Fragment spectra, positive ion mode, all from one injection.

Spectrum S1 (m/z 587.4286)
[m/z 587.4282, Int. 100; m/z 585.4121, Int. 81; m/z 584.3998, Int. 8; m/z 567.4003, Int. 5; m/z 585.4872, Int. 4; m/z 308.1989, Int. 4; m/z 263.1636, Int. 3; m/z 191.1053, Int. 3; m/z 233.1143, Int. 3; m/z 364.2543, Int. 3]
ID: Best ion formula, uncertain: C34H60NaO6+. A better scan would help confirm this. Retention time: 10.4 min.

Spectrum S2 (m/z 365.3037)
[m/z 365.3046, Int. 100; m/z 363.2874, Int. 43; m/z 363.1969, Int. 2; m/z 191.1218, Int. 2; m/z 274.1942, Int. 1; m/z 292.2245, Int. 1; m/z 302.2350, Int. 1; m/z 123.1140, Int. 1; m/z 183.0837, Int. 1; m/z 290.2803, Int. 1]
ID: The ion is C21H42NaO3+. This ion alone may not settle the call. Retention time: 10.5 min.

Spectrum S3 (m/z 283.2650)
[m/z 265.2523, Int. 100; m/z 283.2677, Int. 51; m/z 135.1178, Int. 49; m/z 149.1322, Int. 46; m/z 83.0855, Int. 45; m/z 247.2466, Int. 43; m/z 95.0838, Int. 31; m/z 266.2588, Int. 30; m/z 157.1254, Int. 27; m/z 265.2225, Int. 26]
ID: Precursor loses H2O to 265.2523. Fragments with one fitting formula: 83.0855 C6H11+. Retention time: 10.5 min.

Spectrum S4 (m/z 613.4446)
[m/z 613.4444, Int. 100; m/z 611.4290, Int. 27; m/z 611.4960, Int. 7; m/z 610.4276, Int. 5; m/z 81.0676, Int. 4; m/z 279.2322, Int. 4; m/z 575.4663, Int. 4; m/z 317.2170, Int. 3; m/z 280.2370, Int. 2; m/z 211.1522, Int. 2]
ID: Best ion formula, uncertain: C36H62NaO6+. This ion alone may not settle the call. Retention time: 10.5 min.

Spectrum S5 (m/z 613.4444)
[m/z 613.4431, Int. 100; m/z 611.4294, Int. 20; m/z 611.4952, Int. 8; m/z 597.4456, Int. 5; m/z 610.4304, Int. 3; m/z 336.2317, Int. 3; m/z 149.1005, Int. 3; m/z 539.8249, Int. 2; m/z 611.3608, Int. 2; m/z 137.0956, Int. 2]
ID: Best ion formula, uncertain: C36H62NaO6+. This ion alone may not settle the call. Retention time: 10.4 min.

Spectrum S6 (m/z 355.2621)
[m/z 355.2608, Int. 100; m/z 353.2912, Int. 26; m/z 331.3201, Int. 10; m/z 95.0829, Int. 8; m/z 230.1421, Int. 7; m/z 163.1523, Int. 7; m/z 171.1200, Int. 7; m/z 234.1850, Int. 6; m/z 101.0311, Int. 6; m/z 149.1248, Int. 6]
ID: The ion is C22H36NaO2+. This ion alone may not settle the call. Retention time: 10.5 min.

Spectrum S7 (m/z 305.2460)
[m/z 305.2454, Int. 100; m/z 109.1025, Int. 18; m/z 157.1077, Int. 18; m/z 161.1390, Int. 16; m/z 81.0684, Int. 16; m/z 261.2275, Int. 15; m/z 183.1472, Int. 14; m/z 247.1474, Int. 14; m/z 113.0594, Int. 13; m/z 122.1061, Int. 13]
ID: Best ion formula, uncertain: C20H33O2+. A better scan would help confirm this. Retention time: 10.5 min.

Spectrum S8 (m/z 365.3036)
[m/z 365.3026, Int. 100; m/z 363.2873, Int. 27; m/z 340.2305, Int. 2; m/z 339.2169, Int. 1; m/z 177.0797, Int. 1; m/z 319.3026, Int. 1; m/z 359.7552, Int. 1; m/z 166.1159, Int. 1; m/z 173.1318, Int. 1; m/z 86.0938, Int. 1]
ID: The ion is C21H42NaO3+. This ion alone may not settle the call. Retention time: 10.5 min.

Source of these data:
Sample origin: Mus musculus
Acquired on: maXis
Extract: ethanol-water (9:1)
Health: NASH, obesity, CD8KO
Treatment: high-fat diet
Material: feces
Antibiotics: none
Time: 6 months
Strain: C57Bl/6
Genotype: Cd8a knockout
Method: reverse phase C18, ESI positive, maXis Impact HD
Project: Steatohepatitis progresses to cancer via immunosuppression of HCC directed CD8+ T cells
